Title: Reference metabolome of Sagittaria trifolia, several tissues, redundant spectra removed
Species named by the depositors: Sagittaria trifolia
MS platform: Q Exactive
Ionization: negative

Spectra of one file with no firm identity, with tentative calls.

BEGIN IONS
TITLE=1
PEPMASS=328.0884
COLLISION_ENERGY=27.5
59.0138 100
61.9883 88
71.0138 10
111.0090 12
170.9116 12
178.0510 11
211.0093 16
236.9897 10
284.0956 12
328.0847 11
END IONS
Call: Best ion formula, uncertain: C10H18NO11-. Confidence 0.61.
Peak assignments: 59.0138 C2H3O2-; 71.0138 C3H3O2-; 111.0090 C5H3O3-; 178.0510 C9H8NO3-; 211.0093 C5H7O9-

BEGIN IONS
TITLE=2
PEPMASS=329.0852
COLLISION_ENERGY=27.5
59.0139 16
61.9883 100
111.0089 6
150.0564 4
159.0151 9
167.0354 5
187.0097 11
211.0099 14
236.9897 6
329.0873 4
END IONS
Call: By mass alone: 111.0089 C5H3O3-, 59.0139 C2H3O2-. No formula scored well. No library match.

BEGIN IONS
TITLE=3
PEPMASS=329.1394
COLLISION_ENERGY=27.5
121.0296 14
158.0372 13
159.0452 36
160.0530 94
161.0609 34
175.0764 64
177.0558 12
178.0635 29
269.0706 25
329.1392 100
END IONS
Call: [M-H]- of C19H22O5; a weak lead is Imperanene, COc1cc(C=CC(CO)Cc2ccc(O)c(OC)c2)ccc1O or something close to it. Confidence 0.51.
Peak assignments: 121.0296 C7H5O2-; 158.0372 C10H6O2-•; 159.0452 C10H7O2-; 160.0530 C10H8O2-•; 161.0609 C10H9O2-; 175.0764 C11H11O2-; 177.0558 C10H9O3-; 178.0635 C10H10O3-•; 329.1392 C19H21O5- (precursor)
Ranked candidates for C19H22O5 [M-H]-: 35% Imperanene, COc1cc(C=CC(CO)Cc2ccc(O)c(OC)c2)ccc1O; 65% none of these

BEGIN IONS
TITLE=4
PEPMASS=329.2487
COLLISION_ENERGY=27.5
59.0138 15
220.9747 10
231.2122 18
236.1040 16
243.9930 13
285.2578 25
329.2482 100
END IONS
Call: Composition C22H33O2-; not identified further.

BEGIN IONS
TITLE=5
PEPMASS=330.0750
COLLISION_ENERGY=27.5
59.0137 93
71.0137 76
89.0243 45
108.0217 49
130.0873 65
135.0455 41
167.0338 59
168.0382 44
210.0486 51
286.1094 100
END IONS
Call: By mass alone: 130.0873 C6H12NO2-, 89.0243 C3H5O3-, 71.0137 C3H3O2-, 59.0137 C2H3O2-. No formula scored well. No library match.

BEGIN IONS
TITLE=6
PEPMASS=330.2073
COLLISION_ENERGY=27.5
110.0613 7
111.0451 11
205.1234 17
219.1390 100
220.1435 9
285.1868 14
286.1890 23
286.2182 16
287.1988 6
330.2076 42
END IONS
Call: Best ion formula, uncertain: C20H28NO3-. Confidence 0.59.
Peak assignments: 110.0613 C6H8NO-; 111.0451 C6H7O2-; 205.1234 C13H17O2-; 219.1390 C14H19O2-; 285.1868 C19H25O2- (CH3NO lost); 286.2182 C19H28NO- (CO2 lost); 330.2076 C20H28NO3- (precursor)
Ranked candidates for C20H29NO3 [M-H]-: 10% Echinophyllin C, CC1CCC2(C)C(C(=O)O)=CCCC2C1(C)CCC1=CCNC1=O; 90% none of these

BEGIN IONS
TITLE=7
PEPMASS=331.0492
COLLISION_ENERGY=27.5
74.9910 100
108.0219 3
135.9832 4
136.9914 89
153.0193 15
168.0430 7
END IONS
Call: Ranked ion formulas (unconfirmed): C13H15O8S- (score 0.63, explains 90%). The first would be C13H16O8S as [M-H]-. If C13H15O8S-: fragments: 153.0193 C7H5O4-, 136.9914 C3H5O4S-, 74.9910 C2H3OS-. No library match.

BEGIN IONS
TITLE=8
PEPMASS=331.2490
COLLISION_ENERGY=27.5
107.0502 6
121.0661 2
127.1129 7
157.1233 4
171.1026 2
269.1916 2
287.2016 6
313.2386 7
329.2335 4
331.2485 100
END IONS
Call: Ion C18H35O5-, likely [M-H]- of C18H36O5; structure open. Confidence 0.93.
Peak assignments: 107.0502 C7H7O-; 121.0661 C8H9O-; 127.1129 C8H15O-; 157.1233 C9H17O2-; 171.1026 C9H15O3-; 313.2386 C18H33O4- (H2O lost); 331.2485 C18H35O5- (precursor)
Ranked candidates for C18H36O5 [M-H]-: 30% Isophloionolic acid, O=C(O)CCCCCCCC(O)C(O)CCCCCCCCO; 19% 9,10,11-trihydroxyoctadecanoic acid, CCCCCCCC(O)C(O)C(O)CCCCCCCC(=O)O; 3% 9,10,13-trihydroxystearic acid, CCCCCC(O)CCC(O)C(O)CCCCCCCC(=O)O; 48% none of these

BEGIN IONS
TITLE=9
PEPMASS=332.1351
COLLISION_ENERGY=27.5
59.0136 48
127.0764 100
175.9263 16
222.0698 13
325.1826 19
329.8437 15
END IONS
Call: Best ion formula, uncertain: C14H22NO8-. Confidence 0.74.
Peak assignments: 59.0136 C2H3O2-; 127.0764 C7H11O2-

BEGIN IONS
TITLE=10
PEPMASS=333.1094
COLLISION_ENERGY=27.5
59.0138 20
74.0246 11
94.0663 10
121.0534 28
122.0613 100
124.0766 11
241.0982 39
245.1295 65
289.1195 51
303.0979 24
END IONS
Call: Ion C16H17N2O6-, likely [M-H]- of C16H18N2O6; structure open. Confidence 0.86.
Peak assignments: 59.0138 C2H3O2-; 74.0246 C2H4NO2-; 94.0663 C6H8N-; 121.0534 C7H7NO-•; 122.0613 C7H8NO-; 124.0766 C7H10NO-; 241.0982 C14H13N2O2- (C2H4O4 lost); 245.1295 C14H17N2O2- (C2O4 lost); 289.1195 C15H17N2O4- (CO2 lost)

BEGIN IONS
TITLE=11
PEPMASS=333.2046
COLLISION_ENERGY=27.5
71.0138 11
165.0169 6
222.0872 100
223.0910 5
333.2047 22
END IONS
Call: By mass alone: 71.0138 C3H3O2-. No formula scored well. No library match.

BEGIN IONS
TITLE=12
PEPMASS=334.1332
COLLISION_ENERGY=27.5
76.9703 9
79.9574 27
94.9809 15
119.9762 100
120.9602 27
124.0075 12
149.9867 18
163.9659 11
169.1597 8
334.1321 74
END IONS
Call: Best ion formula, uncertain: C14H24NO6S-. Confidence 0.80.
Peak assignments: 76.9703 CHO2S-; 94.9809 CH3O3S-; 119.9762 C2H2NO3S-; 120.9602 C2HO4S-; 124.0075 C2H6NO3S-; 149.9867 C3H4NO4S-; 163.9659 C3H2NO5S-; 169.1597 C11H21O-; 334.1321 C14H24NO6S- (precursor)

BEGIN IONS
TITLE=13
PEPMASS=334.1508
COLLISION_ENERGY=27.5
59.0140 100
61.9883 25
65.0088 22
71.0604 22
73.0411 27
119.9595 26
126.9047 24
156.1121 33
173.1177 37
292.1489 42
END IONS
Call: Best ion formula, uncertain: C14H24NO8-.

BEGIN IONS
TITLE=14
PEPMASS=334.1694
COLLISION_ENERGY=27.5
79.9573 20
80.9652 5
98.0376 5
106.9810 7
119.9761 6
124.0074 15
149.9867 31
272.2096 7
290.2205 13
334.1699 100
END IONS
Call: Best ion formula, uncertain: C15H28NO5S-. Confidence 0.59.
Peak assignments: 80.9652 HO3S-; 106.9810 C2H3O3S-; 119.9761 C2H2NO3S-; 124.0074 C2H6NO3S-; 149.9867 C3H4NO4S-; 334.1699 C15H28NO5S- (precursor)
Ranked candidates for C15H29NO5S [M-H]-: 11% CCCC(=O)CCCCCCCCC(=O)NCCS(=O)(=O)O (in silico); 3% CCCCCCCCCCC(=O)CC(=O)NCCS(=O)(=O)O (in silico); 86% none of these

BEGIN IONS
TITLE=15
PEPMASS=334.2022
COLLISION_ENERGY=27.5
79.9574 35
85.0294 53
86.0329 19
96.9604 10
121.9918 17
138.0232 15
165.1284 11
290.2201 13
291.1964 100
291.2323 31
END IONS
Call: Precursor loses HNCO to 291.1964. By mass alone: 165.1284 C11H17O-, 85.0294 C4H5O2-. No formula scored well. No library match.

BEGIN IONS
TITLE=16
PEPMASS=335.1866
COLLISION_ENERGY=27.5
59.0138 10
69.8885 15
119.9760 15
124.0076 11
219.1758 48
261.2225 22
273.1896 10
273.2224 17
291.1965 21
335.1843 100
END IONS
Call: Precursor loses CO2 to 291.1965. By mass alone: 59.0138 C2H3O2-. No formula scored well. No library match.

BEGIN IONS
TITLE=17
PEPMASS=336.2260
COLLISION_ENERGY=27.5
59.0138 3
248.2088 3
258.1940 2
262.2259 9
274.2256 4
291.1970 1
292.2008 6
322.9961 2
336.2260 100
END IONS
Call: Precursor loses C2H2O3 to 262.2259. By mass alone: 59.0138 C2H3O2-. No formula scored well. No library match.

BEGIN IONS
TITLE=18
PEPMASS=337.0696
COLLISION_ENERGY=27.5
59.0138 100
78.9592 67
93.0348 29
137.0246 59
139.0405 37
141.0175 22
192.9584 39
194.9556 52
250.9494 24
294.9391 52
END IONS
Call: By mass alone: 139.0405 C7H7O3-, 93.0348 C6H5O-, 59.0138 C2H3O2-. No formula scored well. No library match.

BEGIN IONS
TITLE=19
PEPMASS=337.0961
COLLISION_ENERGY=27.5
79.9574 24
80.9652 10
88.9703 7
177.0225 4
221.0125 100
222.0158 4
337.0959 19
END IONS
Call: Ranked ion formulas (unconfirmed): C13H21O8S- (score 0.87, explains 94%). If C13H21O8S-: peaks explained: 221.0125 C7H9O6S-, 88.9703 C2HO2S-, 80.9652 HO3S-. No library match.

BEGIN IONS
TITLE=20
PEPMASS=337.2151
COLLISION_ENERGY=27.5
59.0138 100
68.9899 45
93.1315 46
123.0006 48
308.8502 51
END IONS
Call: Best ion formula, uncertain: C16H34O5P-. Confidence 0.51.
Peak assignments: 59.0138 C2H3O2-

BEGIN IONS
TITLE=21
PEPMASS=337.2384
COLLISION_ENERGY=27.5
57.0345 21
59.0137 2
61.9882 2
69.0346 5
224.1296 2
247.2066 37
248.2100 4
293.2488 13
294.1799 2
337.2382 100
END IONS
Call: Ion C20H33O4-, likely [M-H]- of C20H34O4; structure open. Confidence 0.73.
Peak assignments: 57.0345 C3H5O-; 59.0137 C2H3O2-; 69.0346 C4H5O-; 247.2066 C17H27O- (C3H6O3 lost); 293.2488 C19H33O2- (CO2 lost); 337.2382 C20H33O4- (precursor)

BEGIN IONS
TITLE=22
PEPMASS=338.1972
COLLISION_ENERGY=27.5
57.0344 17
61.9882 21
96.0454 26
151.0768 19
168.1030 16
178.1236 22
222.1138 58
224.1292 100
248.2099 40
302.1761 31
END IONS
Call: Best ion formula, uncertain: C18H28NO5-. Confidence 0.61.
Peak assignments: 57.0344 C3H5O-; 96.0454 C5H6NO-; 151.0768 C9H11O2-; 168.1030 C9H14NO2-; 178.1236 C11H16NO-; 222.1138 C12H16NO3-; 224.1292 C12H18NO3-; 302.1761 C18H24NO3- (2 H2O lost)

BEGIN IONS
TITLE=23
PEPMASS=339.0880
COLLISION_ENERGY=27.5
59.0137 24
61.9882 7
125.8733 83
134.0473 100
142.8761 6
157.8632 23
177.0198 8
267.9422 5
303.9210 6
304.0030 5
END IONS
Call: By mass alone: 134.0473 C5H4N5-, 59.0137 C2H3O2-. No formula scored well. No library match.

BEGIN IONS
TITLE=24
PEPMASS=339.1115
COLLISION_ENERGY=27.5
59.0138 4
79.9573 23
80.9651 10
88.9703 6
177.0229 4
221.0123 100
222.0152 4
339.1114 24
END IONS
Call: Ranked ion formulas (unconfirmed): C13H23O8S- (score 0.68, explains 94%). If C13H23O8S-: fragment formulas: 221.0123 C7H9O6S-, 177.0229 C6H9O4S-, 88.9703 C2HO2S-, 80.9651 HO3S-, 59.0138 C2H3O2-. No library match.

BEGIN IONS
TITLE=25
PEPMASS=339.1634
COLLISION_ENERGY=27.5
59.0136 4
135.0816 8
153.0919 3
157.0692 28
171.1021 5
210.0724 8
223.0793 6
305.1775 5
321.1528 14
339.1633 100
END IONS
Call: Best ion formula, uncertain: C18H27O4S-. Confidence 0.59.
Peak assignments: 59.0136 C2H3O2-; 135.0816 C9H11O-; 153.0919 C9H13O2-; 157.0692 C8H13OS-; 171.1021 C9H15O3-; 210.0724 C11H14O2S-•; 223.0793 C12H15O2S-; 321.1528 C18H25O3S- (H2O lost); 339.1633 C18H27O4S- (precursor)

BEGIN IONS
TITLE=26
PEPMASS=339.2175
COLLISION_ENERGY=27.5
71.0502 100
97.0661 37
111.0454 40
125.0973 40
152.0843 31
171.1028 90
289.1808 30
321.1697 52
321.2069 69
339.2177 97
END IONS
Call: Tentatively the lipid FA 18:3;O3 methyl ester (C19H32O5, [M-H]-). Confidence 0.51.
Peak assignments: 71.0502 C4H7O-; 97.0661 C6H9O-; 111.0454 C6H7O2-; 125.0973 C8H13O-; 152.0843 C9H12O2-•; 171.1028 C9H15O3-; 289.1808 C18H25O3- (CH6O2 lost); 321.2069 C19H29O4- (H2O lost); 339.2177 C19H31O5- (precursor)

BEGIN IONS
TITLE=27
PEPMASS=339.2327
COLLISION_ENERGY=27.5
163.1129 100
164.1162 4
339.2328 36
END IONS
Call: [M-H]- of C23H32O2, probably 2,2`-Methylenebis(6-tert-butyl-p-cresol), Cc1cc(Cc2cc(C)cc(C(C)(C)C)c2O)c(O)c(C(C)(C)C)c1. Confidence 0.88.
Peak assignments: 163.1129 C11H15O-; 339.2328 C23H31O2- (precursor)
Ranked candidates for C23H32O2 [M-H]-: 88% 2,2`-Methylenebis(6-tert-butyl-p-cresol), Cc1cc(Cc2cc(C)cc(C(C)(C)C)c2O)c(O)c(C(C)(C)C)c1; 12% none of these

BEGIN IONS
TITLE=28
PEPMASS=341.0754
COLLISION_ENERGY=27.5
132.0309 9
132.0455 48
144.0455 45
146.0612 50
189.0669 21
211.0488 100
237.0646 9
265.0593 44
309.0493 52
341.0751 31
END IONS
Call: Best ion formula, uncertain: C15H12F3N2O4-. Confidence 0.59.
Peak assignments: 132.0309 C4H6NO4-; 132.0455 C8H6NO-; 144.0455 C9H6NO-; 146.0612 C9H8NO-; 189.0669 C10H9N2O2-; 211.0488 C10H6F3N2-; 237.0646 C12H8F3N2-; 265.0593 C13H8F3N2O- (C2H4O3 lost); 309.0493 C14H8F3N2O3- (CH4O lost); 341.0751 C15H12F3N2O4- (precursor)

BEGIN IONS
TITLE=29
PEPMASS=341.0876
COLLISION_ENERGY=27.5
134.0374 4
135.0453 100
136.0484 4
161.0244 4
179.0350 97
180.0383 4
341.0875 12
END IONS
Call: Likely Caffeic acid 3-glucoside, O=C(O)C=Cc1ccc(O)c(OC2OC(CO)C(O)C(O)C2O)c1 or a close isomer (C15H18O9, [M-H]-). Confidence 0.87.
Peak assignments: 135.0453 C8H7O2-; 179.0350 C9H7O4-; 341.0875 C15H17O9- (precursor)
Ranked candidates for C15H18O9 [M-H]-: 10% Glucocaffeic acid, O=C(O)C=Cc1ccc(OC2OC(CO)C(O)C(O)C2O)c(O)c1; 10% Caffeic acid hexoside, O=C(C=Cc1ccc(O)c(O)c1)OC1OC(CO)C(O)C(O)C1O; 6% Caffeic acid 3-glucoside, O=C(O)C=Cc1ccc(O)c(OC2OC(CO)C(O)C(O)C2O)c1; 74% none of these

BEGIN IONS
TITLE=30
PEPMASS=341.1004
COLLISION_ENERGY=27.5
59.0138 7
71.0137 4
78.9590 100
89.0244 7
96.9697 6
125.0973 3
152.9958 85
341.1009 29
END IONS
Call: Tentatively the lipid LPA 9:1;O2 (C12H23O9P, [M-H]-). Confidence 0.60.
Peak assignments: 59.0138 C2H3O2-; 78.9590 O3P-; 89.0244 C3H5O3-; 96.9697 H2O4P-; 152.9958 C3H6O5P-; 341.1009 C12H22O9P- (precursor)

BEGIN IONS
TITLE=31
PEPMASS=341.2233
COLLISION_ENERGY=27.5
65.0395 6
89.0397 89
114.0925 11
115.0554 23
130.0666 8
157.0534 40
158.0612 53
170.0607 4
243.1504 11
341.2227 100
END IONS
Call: Best ion formula, uncertain: C21H29N2O2-. Confidence 0.59.
Peak assignments: 65.0395 C5H5-; 89.0397 C7H5-; 114.0925 C6H12NO-; 115.0554 C9H7-; 130.0666 C9H8N-; 157.0534 C10H7NO-•; 158.0612 C10H8NO-; 170.0607 C11H8NO-; 243.1504 C15H19N2O- (C6H10O lost); 341.2227 C21H29N2O2- (precursor)

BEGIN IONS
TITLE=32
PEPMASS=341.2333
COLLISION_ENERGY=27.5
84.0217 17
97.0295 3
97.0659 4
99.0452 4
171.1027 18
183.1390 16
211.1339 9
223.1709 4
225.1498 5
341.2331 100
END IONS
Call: Tentatively the lipid FA 18:2;O3 methyl ester (C19H34O5, [M-H]-). Confidence 0.60.
Peak assignments: 97.0295 C5H5O2-; 97.0659 C6H9O-; 99.0452 C5H7O2-; 171.1027 C9H15O3-; 183.1390 C11H19O2-; 211.1339 C12H19O3-; 223.1709 C14H23O2-; 225.1498 C13H21O3-; 341.2331 C19H33O5- (precursor)

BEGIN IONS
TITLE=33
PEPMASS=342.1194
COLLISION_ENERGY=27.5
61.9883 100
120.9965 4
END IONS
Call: Best ion formula, uncertain: C15H20NO8-. Confidence 0.89.

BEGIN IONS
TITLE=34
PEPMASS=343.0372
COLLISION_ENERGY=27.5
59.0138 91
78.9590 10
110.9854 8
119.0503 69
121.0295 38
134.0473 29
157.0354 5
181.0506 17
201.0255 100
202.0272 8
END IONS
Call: By mass alone: 134.0473 C5H4N5-, 59.0138 C2H3O2-. No formula scored well. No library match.
